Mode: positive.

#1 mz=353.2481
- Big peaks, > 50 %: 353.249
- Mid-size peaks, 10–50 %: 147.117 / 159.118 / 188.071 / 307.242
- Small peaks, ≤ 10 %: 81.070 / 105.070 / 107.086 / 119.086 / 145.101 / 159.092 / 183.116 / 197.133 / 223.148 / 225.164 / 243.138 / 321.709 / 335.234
Mass differences fit CH2O2 to 307.242. Fragments with one fitting formula: 159.118 C12H15+, 147.117 C11H15+, 145.101 C11H13+, 119.086 C9H11+, 107.086 C8H11+, 105.070 C8H9+, 81.070 C6H9+. Retention 4.0 min.

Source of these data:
Sample origin: Homo sapiens
MS platform: Q Exactive
Run details: material: feces; method: C18 RP-UHPLC Q Exactive positive
Study: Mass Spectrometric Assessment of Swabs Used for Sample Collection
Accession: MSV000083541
